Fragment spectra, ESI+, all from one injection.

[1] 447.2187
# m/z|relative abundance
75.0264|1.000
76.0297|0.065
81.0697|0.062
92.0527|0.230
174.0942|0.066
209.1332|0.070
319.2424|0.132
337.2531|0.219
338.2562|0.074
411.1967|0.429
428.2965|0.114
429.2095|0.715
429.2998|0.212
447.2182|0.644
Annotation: Tentative composition C28H31O5+. Possibly formed in the source. Retention 308 s.

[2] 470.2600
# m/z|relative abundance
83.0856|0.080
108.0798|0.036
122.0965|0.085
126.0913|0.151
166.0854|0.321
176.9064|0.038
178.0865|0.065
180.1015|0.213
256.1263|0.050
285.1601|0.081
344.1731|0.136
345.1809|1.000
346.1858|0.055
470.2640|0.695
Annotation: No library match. No formula scored well. Fragments with one fitting formula: 126.0913 C7H12NO+, 122.0965 C8H12N+, 83.0856 C6H11+. Retention 310 s.

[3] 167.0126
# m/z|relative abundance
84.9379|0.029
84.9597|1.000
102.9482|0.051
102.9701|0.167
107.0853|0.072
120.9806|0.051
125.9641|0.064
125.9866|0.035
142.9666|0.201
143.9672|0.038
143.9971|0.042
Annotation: Likely inorganic or metal-containing ion. (p = 0.80). Retention 314 s.

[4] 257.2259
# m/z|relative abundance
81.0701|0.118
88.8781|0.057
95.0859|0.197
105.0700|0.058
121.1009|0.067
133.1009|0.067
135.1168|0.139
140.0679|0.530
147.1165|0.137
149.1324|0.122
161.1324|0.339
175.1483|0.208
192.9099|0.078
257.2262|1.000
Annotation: The ion is C19H29+. (p = 1.00). Retention 319 s.
Peaks:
- 257.2262 precursor
- 175.1483 C13H19+ loss of C6H10
- 161.1324 C12H17+ loss of C7H12
- 149.1324 C11H17+
- 147.1165 C11H15+
- 135.1168 C10H15+
- 133.1009 C10H13+
- 121.1009 C9H13+
- 105.0700 C8H9+
- 95.0859 C7H11+
- 81.0701 C6H9+
Ranked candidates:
- Androstane-3,17-diol, CC12CCC3C(CCC4CC(O)CCC43C)C1CCC2O as [M+H-2H2O]+: 0.30
- Androstenol, CC12C=CCC1C1CCC3CC(O)CCC3(C)C1CC2 as [M+H-H2O]+: 0.11
- CC12CCCC=C1CCC1C2CCC2(C)C(O)CCC12 as [M+H-H2O]+: 0.09
- CC12CCCCC1=CCC1C2=CCC2(C)CCCC12 as [M+H]+: 0.04
- something else: 0.46

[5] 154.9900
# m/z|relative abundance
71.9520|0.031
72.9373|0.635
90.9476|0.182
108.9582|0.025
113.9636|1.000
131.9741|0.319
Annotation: Likely inorganic or metal-containing ion. (p = 0.80). Retention 321 s.

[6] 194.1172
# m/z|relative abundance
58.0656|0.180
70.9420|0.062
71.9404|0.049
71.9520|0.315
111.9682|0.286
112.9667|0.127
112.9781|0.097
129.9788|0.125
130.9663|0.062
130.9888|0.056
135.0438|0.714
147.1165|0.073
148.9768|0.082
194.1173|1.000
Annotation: C11H16NO2+; most likely C11H16NO2 as [M]+. No structure assigned. Retention 324 s.

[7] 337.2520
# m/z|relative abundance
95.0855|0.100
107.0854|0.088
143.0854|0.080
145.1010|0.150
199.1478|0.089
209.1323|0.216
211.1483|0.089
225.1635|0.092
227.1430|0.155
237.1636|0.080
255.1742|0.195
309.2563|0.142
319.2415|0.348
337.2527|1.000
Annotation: Tentative composition C24H33O+. A better scan would help confirm this. (p = 0.89). Retention 325 s.
Peaks:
- 337.2527 precursor
- 319.2415 C24H31+ loss of H2O
- 309.2563 C23H33+ loss of CO
- 255.1742 C18H23O+ loss of C6H10
- 237.1636 C18H21+
- 227.1430 C16H19O+
- 225.1635 C17H21+
- 211.1483 C16H19+
- 209.1323 C16H17+
- 199.1478 C15H19+
- 145.1010 C11H13+
- 143.0854 C11H11+
- 107.0854 C8H11+
- 95.0855 C7H11+

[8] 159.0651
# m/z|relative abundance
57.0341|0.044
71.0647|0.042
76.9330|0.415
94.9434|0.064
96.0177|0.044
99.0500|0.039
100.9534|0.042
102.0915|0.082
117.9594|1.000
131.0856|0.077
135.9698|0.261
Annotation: Likely inorganic or metal-containing ion. (p = 0.80). Retention 329 s.

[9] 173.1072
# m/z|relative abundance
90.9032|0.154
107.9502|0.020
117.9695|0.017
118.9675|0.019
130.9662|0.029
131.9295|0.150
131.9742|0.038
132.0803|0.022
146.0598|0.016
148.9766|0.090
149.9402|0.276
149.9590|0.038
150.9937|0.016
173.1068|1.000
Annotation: Likely inorganic or metal-containing ion. (p = 0.80). Retention 329 s.

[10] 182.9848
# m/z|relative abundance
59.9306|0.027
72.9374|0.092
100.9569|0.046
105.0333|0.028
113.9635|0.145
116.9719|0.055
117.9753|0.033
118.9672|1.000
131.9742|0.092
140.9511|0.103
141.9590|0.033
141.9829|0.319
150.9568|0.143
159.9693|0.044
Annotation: Likely inorganic or metal-containing ion. (p = 0.80). Retention 330 s.

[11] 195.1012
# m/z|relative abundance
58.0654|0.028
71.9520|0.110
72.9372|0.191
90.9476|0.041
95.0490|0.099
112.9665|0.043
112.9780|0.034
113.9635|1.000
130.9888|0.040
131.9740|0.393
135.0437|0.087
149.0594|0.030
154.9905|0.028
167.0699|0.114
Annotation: C11H15O3+; most likely C11H14O3 as [M+H]+. No structure assigned. Some main peaks are unassigned, so the spectrum may be mixed. Retention 331 s.

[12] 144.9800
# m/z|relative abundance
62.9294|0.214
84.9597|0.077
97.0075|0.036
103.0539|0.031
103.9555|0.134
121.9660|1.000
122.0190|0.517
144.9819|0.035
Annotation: Likely inorganic or metal-containing ion. (p = 0.80). Retention 333 s.

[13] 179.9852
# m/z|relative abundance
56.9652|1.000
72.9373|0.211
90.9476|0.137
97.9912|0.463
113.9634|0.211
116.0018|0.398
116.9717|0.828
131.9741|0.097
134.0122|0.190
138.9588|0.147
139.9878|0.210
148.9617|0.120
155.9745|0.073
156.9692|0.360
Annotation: Likely inorganic or metal-containing ion. (p = 0.80). Retention 335 s.

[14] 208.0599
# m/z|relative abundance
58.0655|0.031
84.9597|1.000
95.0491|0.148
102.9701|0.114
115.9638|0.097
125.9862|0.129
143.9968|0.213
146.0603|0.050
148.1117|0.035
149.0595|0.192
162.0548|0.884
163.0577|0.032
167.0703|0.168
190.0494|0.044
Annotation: C10H10NO4+; most likely C10H9NO4 as [M+H]+. No structure assigned. Some main peaks are unassigned, so the spectrum may be mixed. Retention 335 s.

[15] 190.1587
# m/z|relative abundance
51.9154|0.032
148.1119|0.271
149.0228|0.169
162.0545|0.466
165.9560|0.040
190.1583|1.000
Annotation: The ion is C13H20N+. A better scan would help confirm this. Retention 336 s.

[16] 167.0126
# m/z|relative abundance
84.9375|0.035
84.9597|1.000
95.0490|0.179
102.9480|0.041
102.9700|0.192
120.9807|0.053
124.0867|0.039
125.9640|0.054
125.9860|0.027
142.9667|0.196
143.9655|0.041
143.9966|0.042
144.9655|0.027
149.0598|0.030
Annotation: Likely inorganic or metal-containing ion. (p = 0.80). Retention 337 s.

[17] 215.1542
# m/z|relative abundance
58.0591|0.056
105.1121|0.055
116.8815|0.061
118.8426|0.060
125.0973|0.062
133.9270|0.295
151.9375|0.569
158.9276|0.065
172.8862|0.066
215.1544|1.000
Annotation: Likely inorganic or metal-containing ion. A better scan would help confirm this. (p = 0.78). Retention 338 s.

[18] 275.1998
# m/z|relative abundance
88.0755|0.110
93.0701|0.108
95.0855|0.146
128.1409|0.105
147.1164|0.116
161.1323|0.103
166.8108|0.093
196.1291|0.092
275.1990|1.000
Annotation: Tentative composition C18H27O2+. (p = 0.80). Retention 340 s.
Peaks:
- 275.1990 precursor
- 161.1323 C12H17+
- 147.1164 C11H15+
- 95.0855 C7H11+
- 93.0701 C7H9+
Ranked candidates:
- CC12CCCC=C1CCC1C2CCC2(C)C(=O)COC12 as [M+H]+: 0.11
- CC12CCC3C(CCC4=CCCCC43C)C1COC2=O as [M+H]+: 0.06
- Platencin SL2, C=C1CCC2C(C)(C(=O)O)CCCC2(C)C1CCC(C)=O as [M+H-H2O]+: 0.04
- something else: 0.79

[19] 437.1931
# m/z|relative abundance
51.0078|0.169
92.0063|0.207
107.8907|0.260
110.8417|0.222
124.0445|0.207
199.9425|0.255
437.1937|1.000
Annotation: Tentative composition C24H30NaO6+. Retention 342 s.

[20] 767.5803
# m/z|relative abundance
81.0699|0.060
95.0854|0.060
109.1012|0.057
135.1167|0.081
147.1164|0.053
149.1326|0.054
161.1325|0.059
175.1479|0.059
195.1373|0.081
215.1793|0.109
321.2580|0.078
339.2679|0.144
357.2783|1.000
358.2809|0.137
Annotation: Tentatively CC(CCC(=O)OC1CCC2(C)C(CCC3C2CC(O)C2(C)C(C(C)CCC(=O)O)CCC32)C1)C1CCC2C3CCC4CC(O)CCC4(C)C3CC(O)C12C or a related isomer (C48H78O7, [M+H]+). (p = 0.51). Retention 346 s.
Peaks:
- 357.2783 C24H37O2+
- 339.2679 C24H35O+
- 321.2580 C24H33+
- 215.1793 C16H23+
- 195.1373 C12H19O2+
- 175.1479 C13H19+
- 161.1325 C12H17+
- 149.1326 C11H17+
- 147.1164 C11H15+
- 135.1167 C10H15+
- 109.1012 C8H13+
- 95.0854 C7H11+
- 81.0699 C6H9+

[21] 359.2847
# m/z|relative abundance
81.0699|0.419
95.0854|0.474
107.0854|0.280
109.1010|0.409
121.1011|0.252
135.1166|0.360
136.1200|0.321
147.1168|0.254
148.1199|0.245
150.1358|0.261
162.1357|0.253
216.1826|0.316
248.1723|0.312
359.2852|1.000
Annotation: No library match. No formula scored well. Fragments with one fitting formula: 147.1168 C11H15+, 135.1166 C10H15+, 121.1011 C9H13+, 109.1010 C8H13+, 107.0854 C8H11+, 95.0854 C7H11+, 81.0699 C6H9+. Retention 347 s.

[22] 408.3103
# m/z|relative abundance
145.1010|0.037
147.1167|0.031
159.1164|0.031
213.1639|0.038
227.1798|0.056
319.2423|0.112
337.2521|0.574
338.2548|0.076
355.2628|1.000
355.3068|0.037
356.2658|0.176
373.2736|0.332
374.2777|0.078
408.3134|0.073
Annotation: Likely 7alpha-hydroxy-3-oxo-5beta-cholan-24-oate, CC(CCC(=O)O)C1CCC2C3C(O)CC4CC(=O)CCC4(C)C3CCC12C or a close isomer (C24H38O4, [M+NH4]+). (p = 0.83). Retention 348 s.
Peaks:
- 408.3134 precursor
- 373.2736 C24H37O3+ loss of H2O + NH3
- 355.2628 C24H35O2+ loss of 2 H2O + NH3
- 337.2521 C24H33O+ loss of H9NO3
- 319.2423 C24H31+ loss of H11NO4
Ranked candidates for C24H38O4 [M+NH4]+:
- 12alpha-hydroxy-3-oxo-5beta-cholan-24-oate, CC(CCC(=O)O)C1CCC2C3CCC4CC(=O)CCC4(C)C3CC(O)C12C: 0.28
- 7alpha-hydroxy-3-oxo-5beta-cholan-24-oate, CC(CCC(=O)O)C1CCC2C3C(O)CC4CC(=O)CCC4(C)C3CCC12C: 0.21
- CC(CCC(=O)O)C1CCC2C3CC(=O)C4CC(O)CCC4(C)C3CCC12C: 0.03
- something else: 0.48

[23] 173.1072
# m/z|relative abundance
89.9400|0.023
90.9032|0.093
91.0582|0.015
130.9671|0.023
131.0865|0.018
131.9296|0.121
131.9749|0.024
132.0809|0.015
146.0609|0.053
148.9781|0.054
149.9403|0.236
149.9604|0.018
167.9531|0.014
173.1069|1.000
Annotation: Likely inorganic or metal-containing ion. (p = 0.80). Retention 351 s.

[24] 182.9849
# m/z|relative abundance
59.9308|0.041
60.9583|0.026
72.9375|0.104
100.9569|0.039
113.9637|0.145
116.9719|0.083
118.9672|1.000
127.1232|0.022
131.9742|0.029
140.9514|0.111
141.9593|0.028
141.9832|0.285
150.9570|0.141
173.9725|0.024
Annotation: Likely inorganic or metal-containing ion. (p = 0.80). Retention 352 s.

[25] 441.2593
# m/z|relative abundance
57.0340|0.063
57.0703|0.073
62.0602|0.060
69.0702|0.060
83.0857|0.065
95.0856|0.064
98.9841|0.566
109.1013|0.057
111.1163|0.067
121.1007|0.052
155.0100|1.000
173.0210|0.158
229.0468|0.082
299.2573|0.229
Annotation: Tentatively the lipid LPG O-14:1 (C20H41O8P, [M+H]+). (p = 0.63). Retention 352 s.
Peaks:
- 299.2573 C18H35O3+
- 229.0468 C6H14O7P+
- 173.0210 C3H10O6P+
- 155.0100 C3H8O5P+
- 121.1007 C9H13+
- 111.1163 C8H15+
- 109.1013 C8H13+
- 98.9841 H4O4P+
- 95.0856 C7H11+
- 83.0857 C6H11+
- 69.0702 C5H9+
- 57.0703 C4H9+
- 57.0340 C3H5O+

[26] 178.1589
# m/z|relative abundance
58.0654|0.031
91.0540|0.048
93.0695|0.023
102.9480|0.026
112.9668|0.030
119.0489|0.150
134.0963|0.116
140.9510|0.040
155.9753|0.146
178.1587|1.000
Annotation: Tentative composition C12H20N+. Retention 352 s.

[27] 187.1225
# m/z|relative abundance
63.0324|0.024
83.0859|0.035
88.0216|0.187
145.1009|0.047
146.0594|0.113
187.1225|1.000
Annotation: Tentative composition C12H15N2+. A better scan would help confirm this. Retention 353 s.

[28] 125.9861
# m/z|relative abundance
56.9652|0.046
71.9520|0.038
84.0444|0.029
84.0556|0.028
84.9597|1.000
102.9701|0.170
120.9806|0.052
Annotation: Reads as calcium adduct ion (CaC3H4NO2+). (p = 0.65). Retention 353 s.

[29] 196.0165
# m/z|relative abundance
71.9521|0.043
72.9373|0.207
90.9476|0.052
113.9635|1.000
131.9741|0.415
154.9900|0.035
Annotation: Likely inorganic or metal-containing ion. (p = 0.80). Retention 355 s.

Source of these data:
Source: Rattus norvegicus
Instrument: Q Exactive
Material: cecum
Extract: 50% MeOH
Setting: site NY
Method: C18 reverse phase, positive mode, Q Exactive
Dataset: CMI - SEED - Cecum Metabolomics
Keywords: rat, cecum, SEED, CMI
